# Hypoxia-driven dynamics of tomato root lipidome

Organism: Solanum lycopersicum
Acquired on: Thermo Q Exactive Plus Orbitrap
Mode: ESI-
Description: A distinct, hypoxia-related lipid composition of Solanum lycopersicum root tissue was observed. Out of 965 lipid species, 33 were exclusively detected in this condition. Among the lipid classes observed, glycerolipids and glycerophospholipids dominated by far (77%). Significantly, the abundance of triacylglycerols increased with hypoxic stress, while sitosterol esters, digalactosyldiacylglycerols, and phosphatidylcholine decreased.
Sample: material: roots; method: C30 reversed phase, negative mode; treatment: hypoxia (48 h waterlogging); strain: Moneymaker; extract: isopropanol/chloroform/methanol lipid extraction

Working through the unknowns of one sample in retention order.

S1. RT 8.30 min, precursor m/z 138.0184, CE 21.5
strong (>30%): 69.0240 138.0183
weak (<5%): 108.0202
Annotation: Reads as inorganic or metal-containing ion. This scan alone may not settle the call. Estimated probability 0.78.

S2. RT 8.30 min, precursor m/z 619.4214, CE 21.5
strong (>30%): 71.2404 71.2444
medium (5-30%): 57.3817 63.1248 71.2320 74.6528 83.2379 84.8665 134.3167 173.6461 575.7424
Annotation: Ion formula probably C36H59O8-. This scan alone may not settle the call. Much of the strong signal is not assigned to this ion.

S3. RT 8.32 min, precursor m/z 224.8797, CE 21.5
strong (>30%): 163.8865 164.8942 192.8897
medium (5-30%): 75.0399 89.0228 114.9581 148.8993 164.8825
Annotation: Reads as inorganic or metal-containing ion. Estimated probability 0.80.

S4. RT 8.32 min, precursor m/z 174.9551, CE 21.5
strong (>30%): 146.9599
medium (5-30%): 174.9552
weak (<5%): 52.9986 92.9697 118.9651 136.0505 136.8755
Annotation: Reads as inorganic or metal-containing ion. Estimated probability 0.65.

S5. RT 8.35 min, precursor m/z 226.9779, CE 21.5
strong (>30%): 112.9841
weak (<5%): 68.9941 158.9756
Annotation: Reads as inorganic or metal-containing ion. This scan alone may not settle the call. Estimated probability 0.78.

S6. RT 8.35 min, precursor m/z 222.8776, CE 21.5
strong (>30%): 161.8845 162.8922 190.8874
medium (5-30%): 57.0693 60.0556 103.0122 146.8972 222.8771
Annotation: Reads as inorganic or metal-containing ion. Estimated probability 0.80.

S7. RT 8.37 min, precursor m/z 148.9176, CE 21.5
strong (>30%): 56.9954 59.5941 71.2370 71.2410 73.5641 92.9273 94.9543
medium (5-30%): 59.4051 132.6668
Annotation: Reads as inorganic or metal-containing ion. This scan alone may not settle the call. Estimated probability 0.78.

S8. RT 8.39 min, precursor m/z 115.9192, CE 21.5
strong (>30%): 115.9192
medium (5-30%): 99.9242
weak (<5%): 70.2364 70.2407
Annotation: Reads as inorganic or metal-containing ion. This scan alone may not settle the call. Estimated probability 0.78.
